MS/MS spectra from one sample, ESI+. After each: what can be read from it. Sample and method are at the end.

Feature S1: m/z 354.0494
150.0350;8
155.0389;17 [C5H7N4S+ (loss of C3H9N3O3S2)]
173.0478;11 [C5H9N4OS+ (loss of C3H7N3O2S2)]
203.0395;7
205.0204;100 [C5H9N4OS2+ (loss of C3H7N3O2S)]
205.1239;9
207.0107;13
223.0272;9
239.2151;8
276.9601;10
310.8885;8
342.9952;8
343.2284;8
354.0502;17 [C8H16N7O3S3+ precursor]
What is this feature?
Tentative composition C8H16N7O3S3+. This scan alone may not settle the call. Estimated probability 0.68. Elutes at 0.8 min.
Chance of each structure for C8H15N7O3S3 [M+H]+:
Famotidine sulfoxide, NC(N)=Nc1nc(CS(=O)CCC(N)=NS(N)(=O)=O)cs1, p=39%
something else, p=61%

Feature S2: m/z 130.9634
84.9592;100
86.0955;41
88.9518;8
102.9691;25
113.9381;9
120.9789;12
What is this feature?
Likely inorganic or metal-containing ion. Estimated probability 0.80. Elutes at 1.4 min.

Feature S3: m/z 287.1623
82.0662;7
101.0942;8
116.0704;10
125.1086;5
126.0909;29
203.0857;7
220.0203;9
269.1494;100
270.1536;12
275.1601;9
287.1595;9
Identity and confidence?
Formula: undetermined. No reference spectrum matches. Elutes at 2.1 min.

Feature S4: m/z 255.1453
167.1188;10
193.1043;3
195.1132;67 [C10H15N2O2+ (loss of CH4N2O)]
196.1097;4
198.9360;2
238.0603;2
238.1185;100 [C11H16N3O3+ (loss of NH3)]
239.1205;24
255.1474;6 [C11H19N4O3+ precursor]
Which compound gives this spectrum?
C11H19N4O3+; most likely C11H18N4O3 as [M+H]+. No structure assigned. Estimated probability 0.77. Elutes at 2.2 min.
Chance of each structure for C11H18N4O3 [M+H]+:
NC(=O)NCCCC1NC(=O)C2CCCN2C1=O (in silico), p=22%
something else, p=78%

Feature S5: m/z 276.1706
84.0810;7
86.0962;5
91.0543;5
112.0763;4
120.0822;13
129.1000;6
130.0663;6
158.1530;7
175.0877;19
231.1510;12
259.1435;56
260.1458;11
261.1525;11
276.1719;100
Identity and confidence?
Composition C15H22N3O2+; not identified further. This scan alone may not settle the call. Elutes at 2.4 min.

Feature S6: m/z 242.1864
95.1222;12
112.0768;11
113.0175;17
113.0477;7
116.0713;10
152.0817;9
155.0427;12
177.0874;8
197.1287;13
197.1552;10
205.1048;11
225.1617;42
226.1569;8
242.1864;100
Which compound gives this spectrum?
Tentative composition C12H24N3O2+. This scan alone may not settle the call. Elutes at 2.4 min.

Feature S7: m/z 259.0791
84.0798;10 [C5H10N+ (loss of C3H5N5S2)]
112.1095;5
136.0749;6
155.0350;11
156.0283;3
157.0450;4
175.1473;5
176.1484;6
186.9242;4
189.0259;100 [C5H9N4S2+ (loss of C3H6N2)]
216.9582;4
222.1900;4
223.0956;5
259.0759;8 [C8H15N6S2+ precursor]
Which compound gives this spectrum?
Tentative composition C8H15N6S2+. Estimated probability 0.57. Elutes at 2.4 min.
Chance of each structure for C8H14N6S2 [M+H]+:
N=C(N)CCSCc1csc(N=C(N)N)n1, p=29%
something else, p=71%

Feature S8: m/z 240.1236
123.0434;16 [C7H7O2+ (loss of C5H11NO2)]
124.0448;6
133.0845;8
145.0352;5
151.0758;100 [C9H11O2+ (loss of C3H7NO2)]
152.0770;17
152.8675;6
159.0719;5
168.0919;5
170.0748;5
190.1165;7
195.0398;6
195.1221;5
240.1243;78 [C12H18NO4+ precursor]
Identity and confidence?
Tentative composition C12H18NO4+. Estimated probability 0.59. Elutes at 2.4 min.

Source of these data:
Sample origin: Homo sapiens
Instrument: maXis
Study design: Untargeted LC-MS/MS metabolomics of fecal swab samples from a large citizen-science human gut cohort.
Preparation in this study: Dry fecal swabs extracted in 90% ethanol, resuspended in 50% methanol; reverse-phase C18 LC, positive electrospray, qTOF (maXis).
Material: feces
Clinical group: unhealthy (not otherwise specified)
Extract: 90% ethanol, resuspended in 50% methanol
Title: AmericanGut3K dataset
